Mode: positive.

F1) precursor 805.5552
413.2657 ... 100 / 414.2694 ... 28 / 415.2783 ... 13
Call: Tentatively CC(CCC(=O)O)C1CCC2C3C(O)CC4CC(OC(=O)CCC(C)C5CCC6C7C(O)CC8CC(O)CCC8(C)C7CC(O)C56C)CCC4(C)C3CCC12C or a related isomer (C48H78O8, [M+Na]+). This ion alone may not settle the call. Confidence 0.51. tR 6.3 min.
Peak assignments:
  415.2783: C24H40NaO4+

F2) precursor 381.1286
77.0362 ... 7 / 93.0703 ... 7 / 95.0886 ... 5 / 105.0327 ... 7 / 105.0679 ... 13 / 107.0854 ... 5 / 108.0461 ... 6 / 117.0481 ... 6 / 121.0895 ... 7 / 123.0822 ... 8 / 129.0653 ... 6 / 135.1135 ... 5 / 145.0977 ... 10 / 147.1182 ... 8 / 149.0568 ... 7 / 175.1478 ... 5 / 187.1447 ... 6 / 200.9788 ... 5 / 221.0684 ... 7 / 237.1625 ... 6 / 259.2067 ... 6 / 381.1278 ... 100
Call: Best ion formula, uncertain: C20H22NaO6+. Confidence 0.66. tR 6.4 min.
Peak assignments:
  381.1278: precursor
  175.1478: C13H19+
  149.0568: C7H10NaO2+
  107.0854: C8H11+
  105.0327: C7H5O+
  93.0703: C7H9+
Ranked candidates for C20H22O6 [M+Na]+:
  CC(C)C12OC1C1OC13C1(C)CCC4=C(COC4=O)C1=CC1OC13C2O, p=6%
  COC1=C(OC)C(=O)C(C(CCCC(=O)O)c2ccccc2)=C(C)C1=O, p=4%
  other, p=90%

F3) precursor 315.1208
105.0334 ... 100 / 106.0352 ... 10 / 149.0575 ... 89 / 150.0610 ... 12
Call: The ion is C18H19O5+. This scan alone may not settle the call. Some main peaks are unassigned, so the spectrum may be mixed. tR 6.4 min.

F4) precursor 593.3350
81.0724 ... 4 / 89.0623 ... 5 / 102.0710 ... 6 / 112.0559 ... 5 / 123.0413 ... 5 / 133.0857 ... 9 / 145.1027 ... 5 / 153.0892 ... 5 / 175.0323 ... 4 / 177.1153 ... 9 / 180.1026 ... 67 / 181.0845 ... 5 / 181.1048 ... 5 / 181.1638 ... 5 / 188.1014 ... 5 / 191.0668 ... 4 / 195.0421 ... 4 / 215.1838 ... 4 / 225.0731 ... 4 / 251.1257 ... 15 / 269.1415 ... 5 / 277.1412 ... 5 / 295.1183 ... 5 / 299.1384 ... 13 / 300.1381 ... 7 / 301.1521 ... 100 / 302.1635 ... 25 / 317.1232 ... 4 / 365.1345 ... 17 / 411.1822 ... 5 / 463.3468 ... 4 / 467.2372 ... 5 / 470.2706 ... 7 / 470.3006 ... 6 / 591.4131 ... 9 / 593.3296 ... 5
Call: C33H45N4O6+; most likely C33H44N4O6 as [M+H]+. No structure assigned. This scan alone may not settle the call. Confidence 0.84. tR 7.1 min.
Peak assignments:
  593.3296: precursor
  470.2706: C31H36NO3+
  467.2372: C28H35O6+
  411.1822: C24H27O6+
  365.1345: C22H21O5+
  317.1232: C15H17N4O4+
  302.1635: C20H20N3+
  300.1381: C21H18NO+
  299.1384: C17H19N2O3+
  215.1838: C10H23N4O+
  191.0668: C6H11N2O5+
  188.1014: C7H14N3O3+
  181.0845: C10H13O3+
  180.1026: C10H14NO2+
Ranked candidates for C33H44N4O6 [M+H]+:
  CCC1=C(C)C(Cc2[nH]c(Cc3[nH]c(CC4NC(=O)C(C)C4CC)c(C)c3CCC(=O)O)c(CCC(=O)O)c2C)=NC1=O, p=27%
  CCC1=C(C)C(Cc2[nH]c(Cc3[nH]c(CC4NC(=O)C(CC)=C4C)c(C)c3CCC(=O)O)c(CCC(=O)O)c2C)NC1=O, p=5%
  other, p=68%

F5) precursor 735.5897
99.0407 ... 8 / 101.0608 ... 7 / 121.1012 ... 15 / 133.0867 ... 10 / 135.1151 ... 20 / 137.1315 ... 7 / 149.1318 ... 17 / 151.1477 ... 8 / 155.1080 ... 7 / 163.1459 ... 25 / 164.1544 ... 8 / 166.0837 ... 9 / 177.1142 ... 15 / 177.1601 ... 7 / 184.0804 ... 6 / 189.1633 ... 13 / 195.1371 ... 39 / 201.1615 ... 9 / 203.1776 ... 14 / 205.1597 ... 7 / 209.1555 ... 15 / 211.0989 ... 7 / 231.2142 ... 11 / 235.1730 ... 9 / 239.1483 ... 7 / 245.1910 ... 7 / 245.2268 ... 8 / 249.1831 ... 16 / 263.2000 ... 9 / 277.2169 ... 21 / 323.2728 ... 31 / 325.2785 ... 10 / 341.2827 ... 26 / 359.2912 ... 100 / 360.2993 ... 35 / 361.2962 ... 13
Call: Tentatively CC(CCC(=O)OC1CCC2(C)C(CCC3C2CCC2(C)C(C(C)CCC(=O)O)CCC32)C1)C1CCC2C3CCC4CC(O)CCC4(C)C3CCC12C or a related isomer (C48H78O5, [M+H]+). Confidence 0.51. tR 7.3 min.
Peak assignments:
  359.2912: C24H39O2+
  341.2827: C24H37O+
  323.2728: C24H35+
  277.2169: C18H29O2+
  263.2000: C17H27O2+
  249.1831: C16H25O2+
  245.2268: C18H29+
  245.1910: C17H25O+
  205.1597: C14H21O+
  203.1776: C15H23+
  201.1615: C15H21+
  195.1371: C12H19O2+
  189.1633: C14H21+
  163.1459: C12H19+
  151.1477: C11H19+
  149.1318: C11H17+
  137.1315: C10H17+
  135.1151: C10H15+
  121.1012: C9H13+
  101.0608: C5H9O2+
Ranked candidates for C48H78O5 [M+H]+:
  CC(CCC(=O)OC1CCC2(C)C(CCC3C2CCC2(C)C(C(C)CCC(=O)O)CCC32)C1)C1CCC2C3CCC4CC(O)CCC4(C)C3CCC12C, p=24%
  CC(CCC(=O)OC(=O)CCC(C)C1CCC2C3CCC4CC(O)CCC4(C)C3CCC12C)C1CCC2C3CCC4CC(O)CCC4(C)C3CCC12C, p=4%
  other, p=72%

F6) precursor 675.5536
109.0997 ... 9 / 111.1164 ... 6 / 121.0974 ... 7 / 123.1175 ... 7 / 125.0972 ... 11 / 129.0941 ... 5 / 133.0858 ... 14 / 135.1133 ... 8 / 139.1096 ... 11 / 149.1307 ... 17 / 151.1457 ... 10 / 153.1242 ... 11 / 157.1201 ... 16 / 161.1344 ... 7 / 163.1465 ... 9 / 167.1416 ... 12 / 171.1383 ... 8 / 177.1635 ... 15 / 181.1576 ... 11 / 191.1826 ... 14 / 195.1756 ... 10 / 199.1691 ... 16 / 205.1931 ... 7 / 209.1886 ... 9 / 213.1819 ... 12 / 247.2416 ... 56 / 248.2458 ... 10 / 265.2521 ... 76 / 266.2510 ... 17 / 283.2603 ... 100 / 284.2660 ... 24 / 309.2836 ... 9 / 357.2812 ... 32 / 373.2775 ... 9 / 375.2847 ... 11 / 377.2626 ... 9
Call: Low-mass fragments fit 123.1175 C9H15+, 111.1164 C8H15+. tR 7.5 min.

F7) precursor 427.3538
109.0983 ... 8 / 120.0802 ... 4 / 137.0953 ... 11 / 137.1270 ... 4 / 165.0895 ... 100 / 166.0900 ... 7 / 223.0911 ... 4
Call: C29H47O2+; most likely C29H46O2 as [M+H]+. No structure assigned. This scan alone may not settle the call. Confidence 0.72. tR 7.6 min.
Peak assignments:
  165.0895: C10H13O2+
  137.0953: C9H13O+

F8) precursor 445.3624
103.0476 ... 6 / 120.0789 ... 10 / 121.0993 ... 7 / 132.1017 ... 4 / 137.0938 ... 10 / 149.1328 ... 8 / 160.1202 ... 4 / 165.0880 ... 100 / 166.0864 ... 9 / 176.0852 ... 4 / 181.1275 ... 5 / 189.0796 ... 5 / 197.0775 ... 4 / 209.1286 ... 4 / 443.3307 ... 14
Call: The ion is C29H49O3+. This scan alone may not settle the call. Some main peaks are unassigned, so the spectrum may be mixed. tR 7.6 min.

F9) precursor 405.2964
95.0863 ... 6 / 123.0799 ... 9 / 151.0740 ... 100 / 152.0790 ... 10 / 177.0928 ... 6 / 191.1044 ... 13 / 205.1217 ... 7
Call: Tentatively 11'-Carboxy-gamma-chromanol, Cc1c(O)cc2c(c1C)OC(C)(CCCC(C)CCCC(C)CCC(=O)O)CC2 or a related isomer (C25H40O4, [M+H]+). Likely class: Prenol lipids. Confidence 0.68. tR 8.0 min.
Peak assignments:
  205.1217: C13H17O2+
  191.1044: C12H15O2+
  151.0740: C9H11O2+
  123.0799: C8H11O+
  95.0863: C7H11+
Ranked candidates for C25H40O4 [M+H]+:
  11'-Carboxy-gamma-chromanol, Cc1c(O)cc2c(c1C)OC(C)(CCCC(C)CCCC(C)CCC(=O)O)CC2, p=68%
  other, p=32%

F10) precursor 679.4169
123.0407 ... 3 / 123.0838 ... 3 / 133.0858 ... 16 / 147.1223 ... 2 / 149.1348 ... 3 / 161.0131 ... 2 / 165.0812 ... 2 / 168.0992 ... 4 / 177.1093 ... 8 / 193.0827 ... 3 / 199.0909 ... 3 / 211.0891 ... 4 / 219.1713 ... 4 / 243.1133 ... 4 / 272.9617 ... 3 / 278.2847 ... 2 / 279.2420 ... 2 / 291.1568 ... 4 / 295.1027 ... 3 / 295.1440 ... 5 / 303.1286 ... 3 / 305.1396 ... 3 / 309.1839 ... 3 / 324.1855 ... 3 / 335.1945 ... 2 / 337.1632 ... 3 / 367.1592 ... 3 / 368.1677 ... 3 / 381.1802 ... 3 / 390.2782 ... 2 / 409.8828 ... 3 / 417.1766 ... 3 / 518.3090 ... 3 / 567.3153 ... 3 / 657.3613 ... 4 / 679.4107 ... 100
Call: The ion is C39H60NaO8+. This ion alone may not settle the call. tR 8.4 min.

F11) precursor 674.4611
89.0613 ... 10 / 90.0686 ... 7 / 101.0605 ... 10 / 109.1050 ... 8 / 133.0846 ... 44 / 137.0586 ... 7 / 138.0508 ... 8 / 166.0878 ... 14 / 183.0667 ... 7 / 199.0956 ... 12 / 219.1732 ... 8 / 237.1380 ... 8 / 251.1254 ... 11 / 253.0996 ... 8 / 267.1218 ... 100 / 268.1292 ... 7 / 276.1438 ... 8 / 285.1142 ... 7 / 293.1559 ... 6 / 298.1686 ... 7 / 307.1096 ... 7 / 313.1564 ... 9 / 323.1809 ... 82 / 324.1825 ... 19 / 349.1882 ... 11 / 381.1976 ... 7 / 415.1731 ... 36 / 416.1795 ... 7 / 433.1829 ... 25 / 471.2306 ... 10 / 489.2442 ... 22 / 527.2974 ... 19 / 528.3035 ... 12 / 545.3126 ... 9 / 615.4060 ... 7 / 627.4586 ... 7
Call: Likely CC(C)(C)c1cc(CCC(=O)OCC(CO)(CO)COC(=O)CCc2cc(C(C)(C)C)c(O)c(C(C)(C)C)c2)cc(C(C)(C)C)c1O (C39H60O8, [M+NH4]+). This scan alone may not settle the call. Confidence 0.73. tR 8.4 min.
Peak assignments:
  545.3126: C31H45O8+
  489.2442: C27H37O8+
  433.1829: C23H29O8+
  313.1564: C23H21O+
  307.1096: C23H15O+
  293.1559: C13H25O7+
  276.1438: C12H22NO6+
  267.1218: C14H19O5+
  253.0996: C20H13+
  251.1254: C14H19O4+
  219.1732: C15H23O+
  199.0956: C10H15O4+
  137.0586: C8H9O2+
  101.0605: C5H9O2+
Ranked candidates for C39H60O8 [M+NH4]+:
  CC(C)(C)c1cc(CCC(=O)OCC(CO)(CO)COC(=O)CCc2cc(C(C)(C)C)c(O)c(C(C)(C)C)c2)cc(C(C)(C)C)c1O, p=73%
  other, p=27%

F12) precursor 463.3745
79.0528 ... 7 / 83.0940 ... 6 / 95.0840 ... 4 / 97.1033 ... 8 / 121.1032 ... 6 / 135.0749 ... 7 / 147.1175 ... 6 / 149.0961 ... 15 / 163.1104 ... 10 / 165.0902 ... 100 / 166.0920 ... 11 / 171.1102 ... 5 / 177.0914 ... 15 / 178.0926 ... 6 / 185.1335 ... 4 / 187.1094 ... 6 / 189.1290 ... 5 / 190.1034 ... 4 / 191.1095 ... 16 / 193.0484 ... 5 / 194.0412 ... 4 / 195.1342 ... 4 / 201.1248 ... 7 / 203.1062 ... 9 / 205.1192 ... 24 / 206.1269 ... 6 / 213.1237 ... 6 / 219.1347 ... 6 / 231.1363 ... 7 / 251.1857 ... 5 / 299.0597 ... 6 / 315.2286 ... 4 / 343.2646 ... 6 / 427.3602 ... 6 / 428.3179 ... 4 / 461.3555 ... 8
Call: The ion is C29H51O4+. This scan alone may not settle the call. Confidence 0.91. tR 8.6 min.
Peak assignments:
  231.1363: C15H19O2+
  203.1062: C13H15O2+
  201.1248: C14H17O+
  187.1094: C13H15O+
  177.0914: C11H13O2+
  165.0902: C10H13O2+
  163.1104: C11H15O+
  149.0961: C10H13O+
  147.1175: C11H15+
  95.0840: C7H11+
  79.0528: C6H7+
Ranked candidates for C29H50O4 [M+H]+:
  Cc1c(C)c2c(c(C)c1O)CCC(C)(CCCC(C)CC(O)CC(C)CCCC(C)(C)O)O2, p=17%
  Cc1c(C)c2c(c(C)c1O)CCC(C)(CCC(O)C(C)(O)CCCC(C)CCCC(C)C)O2 (in silico), p=4%
  other, p=79%

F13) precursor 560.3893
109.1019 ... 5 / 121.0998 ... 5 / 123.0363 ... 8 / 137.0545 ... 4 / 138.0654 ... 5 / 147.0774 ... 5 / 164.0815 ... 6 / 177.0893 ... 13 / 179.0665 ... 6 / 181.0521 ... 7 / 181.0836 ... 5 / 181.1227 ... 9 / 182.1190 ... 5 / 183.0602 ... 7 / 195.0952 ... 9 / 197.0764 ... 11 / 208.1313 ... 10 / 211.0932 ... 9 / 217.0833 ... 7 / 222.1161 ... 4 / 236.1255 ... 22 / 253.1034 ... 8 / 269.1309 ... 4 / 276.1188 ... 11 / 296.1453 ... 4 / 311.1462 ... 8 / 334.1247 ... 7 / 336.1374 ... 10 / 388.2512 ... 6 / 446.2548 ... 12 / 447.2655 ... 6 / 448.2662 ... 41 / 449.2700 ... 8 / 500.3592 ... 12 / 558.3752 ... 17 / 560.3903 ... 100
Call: C31H55NNaO6+; most likely C31H55NO6 as [M+Na]+. No structure assigned. This scan alone may not settle the call. Confidence 0.75. tR 9.5 min.
Peak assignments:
  560.3903: precursor
  448.2662: C23H39NNaO6+
  447.2655: C24H40NaO6+
  336.1374: C15H23NNaO6+
  334.1247: C15H21NNaO6+
  276.1188: C13H19NNaO4+
  253.1034: C11H18NaO5+
  211.0932: C9H16NaO4+
  197.0764: C8H14NaO4+
  181.1227: C11H17O2+
  179.0665: C8H12NaO3+
  147.0774: C8H12NaO+
  109.1019: C8H13+

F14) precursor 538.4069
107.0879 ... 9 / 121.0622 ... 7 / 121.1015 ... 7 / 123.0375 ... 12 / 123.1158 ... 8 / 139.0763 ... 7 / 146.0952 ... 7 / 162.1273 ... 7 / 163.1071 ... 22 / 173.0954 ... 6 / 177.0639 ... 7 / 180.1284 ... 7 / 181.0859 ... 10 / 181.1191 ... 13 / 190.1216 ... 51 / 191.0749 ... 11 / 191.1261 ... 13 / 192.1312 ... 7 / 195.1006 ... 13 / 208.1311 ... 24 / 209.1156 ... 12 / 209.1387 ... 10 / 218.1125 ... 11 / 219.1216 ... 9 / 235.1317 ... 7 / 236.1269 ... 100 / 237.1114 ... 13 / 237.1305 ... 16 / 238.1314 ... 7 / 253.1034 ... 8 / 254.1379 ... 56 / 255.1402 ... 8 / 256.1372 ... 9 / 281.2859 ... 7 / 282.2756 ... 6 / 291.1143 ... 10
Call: Best ion formula, uncertain: C31H56NO6+. Confidence 0.76. tR 9.6 min.
Peak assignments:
  282.2756: C18H36NO+
  254.1379: C13H20NO4+
  237.1114: C13H17O4+
  236.1269: C13H18NO3+
  235.1317: C14H19O3+
  219.1216: C10H19O5+
  209.1387: C9H21O5+
  209.1156: C12H17O3+
  208.1311: C12H18NO2+
  195.1006: C11H15O3+
  190.1216: C12H16NO+
  181.0859: C10H13O3+
  173.0954: C12H13O+
  162.1273: C11H16N+
  146.0952: C10H12N+
  139.0763: C8H11O2+
  123.1158: C9H15+
  121.1015: C9H13+
Ranked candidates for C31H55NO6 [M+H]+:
  Malyngamide E, CCCCCCCC(C)CC(CC=CCCC(=O)NC(COC)C(O)C1=CC(C)C(O)C(C)(C)C1=O)OC, p=20%
  CCCCCCCC(C)CC(CC=CCCC(=O)NCC(O)(COC)C1=CC(C)C(O)C(C)(C)C1=O)OC, p=6%
  other, p=74%

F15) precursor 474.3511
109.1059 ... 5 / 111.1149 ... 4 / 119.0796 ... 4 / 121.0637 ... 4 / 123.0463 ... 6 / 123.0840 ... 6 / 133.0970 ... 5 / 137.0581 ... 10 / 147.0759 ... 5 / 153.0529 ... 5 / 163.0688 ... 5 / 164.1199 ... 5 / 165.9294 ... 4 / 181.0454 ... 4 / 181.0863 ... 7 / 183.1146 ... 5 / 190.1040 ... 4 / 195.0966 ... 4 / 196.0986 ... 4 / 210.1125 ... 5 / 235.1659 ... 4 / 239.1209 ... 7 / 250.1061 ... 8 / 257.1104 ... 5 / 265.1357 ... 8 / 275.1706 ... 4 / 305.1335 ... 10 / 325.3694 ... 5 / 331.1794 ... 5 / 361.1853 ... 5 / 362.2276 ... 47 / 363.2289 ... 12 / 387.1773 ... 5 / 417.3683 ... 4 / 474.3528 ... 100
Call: Best ion formula, uncertain: C29H48NO4+. This scan alone may not settle the call. tR 9.7 min.

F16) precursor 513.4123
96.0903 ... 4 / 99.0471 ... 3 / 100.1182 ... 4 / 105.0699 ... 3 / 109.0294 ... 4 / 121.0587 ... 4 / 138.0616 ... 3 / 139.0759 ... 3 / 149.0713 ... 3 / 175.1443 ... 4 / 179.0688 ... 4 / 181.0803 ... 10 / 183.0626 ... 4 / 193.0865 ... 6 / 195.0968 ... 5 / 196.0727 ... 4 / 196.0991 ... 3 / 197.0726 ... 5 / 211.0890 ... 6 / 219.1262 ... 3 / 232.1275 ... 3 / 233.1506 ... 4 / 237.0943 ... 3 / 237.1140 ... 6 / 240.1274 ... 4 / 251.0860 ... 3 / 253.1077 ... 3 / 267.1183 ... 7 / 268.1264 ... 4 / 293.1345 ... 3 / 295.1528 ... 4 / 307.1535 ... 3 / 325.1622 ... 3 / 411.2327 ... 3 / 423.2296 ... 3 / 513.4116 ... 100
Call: Low-mass fragments fit 105.0699 C8H9+. tR 10.0 min.

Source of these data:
The study covers: Homo sapiens, Bacteria
Acquired on: Orbitrap Fusion
Preparation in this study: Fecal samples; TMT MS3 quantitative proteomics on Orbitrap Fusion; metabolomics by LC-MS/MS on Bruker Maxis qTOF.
Dataset: UC Severity Multiomics MSV000082094
Keywords: Ulcerative Colitis, Metaproteomics, Quantitative Proteomics
MassIVE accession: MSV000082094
